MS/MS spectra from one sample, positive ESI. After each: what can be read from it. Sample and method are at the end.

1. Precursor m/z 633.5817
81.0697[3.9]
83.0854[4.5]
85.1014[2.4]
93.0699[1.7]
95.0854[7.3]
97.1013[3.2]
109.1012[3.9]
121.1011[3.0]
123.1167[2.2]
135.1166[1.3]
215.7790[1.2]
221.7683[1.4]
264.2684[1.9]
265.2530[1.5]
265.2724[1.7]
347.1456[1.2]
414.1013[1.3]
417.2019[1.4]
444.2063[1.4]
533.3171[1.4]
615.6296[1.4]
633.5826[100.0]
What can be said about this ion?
C41H77O4+; most likely C41H78O5 as [M+H-H2O]+. No structure assigned. Likely class: Glycerolipids. It comes off at 801 s.
Peak assignments: 81.0697 = C6H9+ | 83.0854 = C6H11+ | 85.1014 = C6H13+ | 93.0699 = C7H9+ | 95.0854 = C7H11+ | 97.1013 = C7H13+ | 109.1012 = C8H13+ | 121.1011 = C9H13+ | 123.1167 = C9H15+ | 135.1166 = C10H15+ | 265.2530 = C18H33O+ | 633.5826 = C41H77O4+ (precursor)

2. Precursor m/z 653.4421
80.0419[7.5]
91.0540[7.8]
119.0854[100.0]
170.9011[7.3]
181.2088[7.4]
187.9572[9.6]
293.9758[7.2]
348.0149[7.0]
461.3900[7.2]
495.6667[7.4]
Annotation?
Fragments with one fitting formula: 119.0854 C9H11+, 91.0540 C7H7+. No confident formula. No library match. It comes off at 919 s.

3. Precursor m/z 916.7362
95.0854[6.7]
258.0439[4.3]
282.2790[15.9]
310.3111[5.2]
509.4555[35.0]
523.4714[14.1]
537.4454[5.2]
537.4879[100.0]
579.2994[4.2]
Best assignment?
Ion formula probably C52H103NO9P+. It comes off at 829 s.
Peak assignments: 95.0854 = C7H11+ | 282.2790 = C18H36NO+ | 509.4555 = C32H61O4+ | 523.4714 = C33H63O4+ | 537.4879 = C34H65O4+

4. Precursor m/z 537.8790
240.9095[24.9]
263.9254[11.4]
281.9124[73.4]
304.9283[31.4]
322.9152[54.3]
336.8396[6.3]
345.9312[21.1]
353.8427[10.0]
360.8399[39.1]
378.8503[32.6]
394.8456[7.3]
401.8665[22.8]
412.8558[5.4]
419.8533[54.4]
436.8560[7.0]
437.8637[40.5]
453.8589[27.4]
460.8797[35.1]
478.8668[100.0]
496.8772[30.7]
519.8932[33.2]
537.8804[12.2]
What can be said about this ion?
Likely inorganic or metal-containing ion. It comes off at 807 s.

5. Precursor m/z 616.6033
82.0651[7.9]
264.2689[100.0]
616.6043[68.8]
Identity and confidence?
Ion formula probably C41H78NO2+. This ion alone may not settle the call. It comes off at 828 s.
Peak assignments: 82.0651 = C5H8N+ | 264.2689 = C18H34N+ | 616.6043 = C41H78NO2+ (precursor)

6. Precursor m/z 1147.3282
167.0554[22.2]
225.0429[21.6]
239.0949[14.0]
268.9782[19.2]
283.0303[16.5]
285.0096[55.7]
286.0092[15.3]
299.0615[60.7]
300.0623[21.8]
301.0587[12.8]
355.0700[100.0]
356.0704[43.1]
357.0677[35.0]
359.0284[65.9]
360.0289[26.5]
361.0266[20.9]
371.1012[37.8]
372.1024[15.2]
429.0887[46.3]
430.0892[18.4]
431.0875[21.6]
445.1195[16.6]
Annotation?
Likely siloxane background ion. It comes off at 914 s.

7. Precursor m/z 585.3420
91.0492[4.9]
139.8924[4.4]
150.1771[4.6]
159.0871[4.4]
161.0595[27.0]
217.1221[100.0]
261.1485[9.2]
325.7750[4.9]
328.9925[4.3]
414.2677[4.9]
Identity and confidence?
Ion formula probably C34H49O8+. It comes off at 721 s.
Peak assignments: 161.0595 = C10H9O2+ | 217.1221 = C14H17O2+ | 261.1485 = C16H21O3+

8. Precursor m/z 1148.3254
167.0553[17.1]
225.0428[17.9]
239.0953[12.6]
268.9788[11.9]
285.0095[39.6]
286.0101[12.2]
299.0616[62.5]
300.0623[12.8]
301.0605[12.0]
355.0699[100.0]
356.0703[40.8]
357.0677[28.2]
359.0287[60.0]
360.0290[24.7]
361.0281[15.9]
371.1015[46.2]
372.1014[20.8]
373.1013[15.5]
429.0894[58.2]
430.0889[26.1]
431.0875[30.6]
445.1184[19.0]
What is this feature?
Likely siloxane background ion. It comes off at 946 s.

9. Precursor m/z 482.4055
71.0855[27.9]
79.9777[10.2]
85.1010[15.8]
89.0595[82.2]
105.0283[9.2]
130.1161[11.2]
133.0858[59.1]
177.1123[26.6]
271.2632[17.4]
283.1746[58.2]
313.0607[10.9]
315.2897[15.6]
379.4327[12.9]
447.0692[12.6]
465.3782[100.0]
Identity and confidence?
Ion formula probably C25H56NO7+. The call may need more than this one scan. It comes off at 777 s.
Chance of each structure for C25H52O7 [M+NH4]+: 18% CCCCCCCCCCCCCOCCOCCOCCOCCOCCOCCO | 4% CCCCCCCCCCCC(C)OCCOCCOCCOCCOCCOCCO (in silico) | 78% other
Peak assignments: 71.0855 = C5H11+ | 85.1010 = C6H13+ | 283.1746 = C12H27O7+ | 465.3782 = C25H53O7+ (loss of NH3)

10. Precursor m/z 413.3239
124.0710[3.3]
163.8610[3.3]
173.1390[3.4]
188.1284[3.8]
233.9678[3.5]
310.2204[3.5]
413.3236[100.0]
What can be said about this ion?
Composition C22H46NaO5+; not identified further. This ion alone may not settle the call. It comes off at 730 s.

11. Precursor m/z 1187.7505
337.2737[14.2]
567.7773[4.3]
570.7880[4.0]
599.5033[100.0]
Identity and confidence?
C63H113O16P2+; most likely C63H112O16P2 as [M+H]+. No structure assigned. Much of the strong signal is not assigned to this ion. It comes off at 909 s.

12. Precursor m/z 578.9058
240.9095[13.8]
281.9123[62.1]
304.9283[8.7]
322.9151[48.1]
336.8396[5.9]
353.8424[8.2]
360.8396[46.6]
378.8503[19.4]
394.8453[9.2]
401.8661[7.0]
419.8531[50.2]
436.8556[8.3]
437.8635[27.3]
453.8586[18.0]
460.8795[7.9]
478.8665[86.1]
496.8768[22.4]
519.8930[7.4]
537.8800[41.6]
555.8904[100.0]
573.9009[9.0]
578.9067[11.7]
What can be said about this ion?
Likely inorganic or metal-containing ion. It comes off at 813 s.

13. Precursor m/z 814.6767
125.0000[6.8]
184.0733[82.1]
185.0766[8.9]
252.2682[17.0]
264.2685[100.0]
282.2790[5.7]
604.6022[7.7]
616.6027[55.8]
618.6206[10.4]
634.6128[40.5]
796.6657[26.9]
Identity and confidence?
Losses from the precursor: H2O to 796.6657, C6H12O6 to 634.6128. No confident formula. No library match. It comes off at 832 s.

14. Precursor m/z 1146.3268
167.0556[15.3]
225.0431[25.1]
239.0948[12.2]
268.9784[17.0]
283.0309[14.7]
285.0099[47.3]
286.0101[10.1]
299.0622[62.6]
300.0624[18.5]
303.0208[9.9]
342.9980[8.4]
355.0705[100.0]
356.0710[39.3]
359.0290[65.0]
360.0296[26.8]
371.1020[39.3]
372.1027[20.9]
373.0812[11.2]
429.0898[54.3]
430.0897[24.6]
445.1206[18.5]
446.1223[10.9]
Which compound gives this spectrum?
Likely siloxane background ion. It comes off at 921 s.

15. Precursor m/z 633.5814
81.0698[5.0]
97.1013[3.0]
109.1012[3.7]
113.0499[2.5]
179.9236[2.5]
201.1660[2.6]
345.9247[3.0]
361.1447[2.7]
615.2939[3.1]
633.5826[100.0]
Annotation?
Ion formula probably C41H77O4+. This scan alone may not settle the call. It comes off at 764 s.

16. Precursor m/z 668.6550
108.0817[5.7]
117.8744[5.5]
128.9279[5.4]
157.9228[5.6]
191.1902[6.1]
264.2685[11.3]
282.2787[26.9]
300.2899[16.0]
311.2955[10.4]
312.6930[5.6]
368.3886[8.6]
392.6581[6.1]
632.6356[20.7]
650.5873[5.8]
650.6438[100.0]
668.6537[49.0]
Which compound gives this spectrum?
Tentatively the lipid Cer 42:0;O3 (C42H85NO4, [M+H]+). It comes off at 871 s.
Peak assignments: 264.2685 = C18H34N+ | 282.2787 = C18H36NO+ | 300.2899 = C18H38NO2+ | 368.3886 = C24H50NO+ | 650.6438 = C42H84NO3+ (loss of H2O) | 668.6537 = C42H86NO4+ (precursor)

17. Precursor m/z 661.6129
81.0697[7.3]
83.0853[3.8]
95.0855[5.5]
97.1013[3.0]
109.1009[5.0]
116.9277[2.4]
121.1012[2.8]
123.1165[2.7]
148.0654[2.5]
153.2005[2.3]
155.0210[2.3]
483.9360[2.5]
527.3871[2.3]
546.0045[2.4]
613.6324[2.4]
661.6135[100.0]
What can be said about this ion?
Ion formula probably C43H81O4+. Likely class: Glycerolipids. It comes off at 951 s.
Peak assignments: 81.0697 = C6H9+ | 83.0853 = C6H11+ | 95.0855 = C7H11+ | 97.1013 = C7H13+ | 109.1009 = C8H13+ | 121.1012 = C9H13+ | 123.1165 = C9H15+ | 661.6135 = C43H81O4+ (precursor)

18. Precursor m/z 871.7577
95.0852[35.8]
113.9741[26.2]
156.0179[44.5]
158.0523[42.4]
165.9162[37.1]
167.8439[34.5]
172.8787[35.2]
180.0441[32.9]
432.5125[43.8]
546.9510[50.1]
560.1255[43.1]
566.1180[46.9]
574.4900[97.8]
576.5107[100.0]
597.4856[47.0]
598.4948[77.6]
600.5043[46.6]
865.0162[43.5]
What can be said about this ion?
Composition C55H100NO6+; not identified further. The selected precursor is its M+1 isotope peak. It comes off at 890 s.

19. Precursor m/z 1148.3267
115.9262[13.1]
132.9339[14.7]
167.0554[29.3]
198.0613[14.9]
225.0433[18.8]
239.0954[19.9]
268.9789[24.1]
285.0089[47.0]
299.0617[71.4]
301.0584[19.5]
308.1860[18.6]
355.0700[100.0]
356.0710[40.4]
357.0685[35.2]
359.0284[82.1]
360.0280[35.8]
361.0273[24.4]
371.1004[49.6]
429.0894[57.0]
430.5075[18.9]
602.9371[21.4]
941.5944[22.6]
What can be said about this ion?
Likely siloxane background ion. It comes off at 889 s.

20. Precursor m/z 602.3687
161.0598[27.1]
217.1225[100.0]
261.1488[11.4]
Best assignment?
Ion formula probably C34H52NO8+. It comes off at 721 s.
Peak assignments: 161.0598 = C10H9O2+ | 217.1225 = C14H17O2+ | 261.1488 = C16H21O3+

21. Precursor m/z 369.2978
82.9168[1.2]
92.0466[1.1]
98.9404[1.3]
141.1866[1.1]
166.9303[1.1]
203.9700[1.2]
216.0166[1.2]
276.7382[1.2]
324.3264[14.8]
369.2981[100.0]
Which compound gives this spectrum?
Composition C20H42NaO4+; not identified further. This ion alone may not settle the call. It comes off at 806 s.

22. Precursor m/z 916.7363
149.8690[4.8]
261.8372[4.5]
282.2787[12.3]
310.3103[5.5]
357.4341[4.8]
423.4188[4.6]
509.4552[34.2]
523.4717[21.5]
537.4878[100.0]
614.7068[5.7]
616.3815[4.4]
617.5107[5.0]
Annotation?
Ion formula probably C52H103NO9P+. It comes off at 873 s.
Peak assignments: 282.2787 = C18H36NO+ | 310.3103 = C20H40NO+ | 423.4188 = C28H55O2+ | 509.4552 = C32H61O4+ | 523.4717 = C33H63O4+ | 537.4878 = C34H65O4+

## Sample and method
Mass spectrometer: Orbitrap Fusion Lumos
Study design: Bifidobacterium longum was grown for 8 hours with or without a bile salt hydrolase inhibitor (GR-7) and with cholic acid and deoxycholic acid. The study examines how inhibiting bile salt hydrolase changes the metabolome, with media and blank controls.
Sample metadata: method: C18 reverse phase, positive ESI, Orbitrap Fusion Lumos; run type: blank
Data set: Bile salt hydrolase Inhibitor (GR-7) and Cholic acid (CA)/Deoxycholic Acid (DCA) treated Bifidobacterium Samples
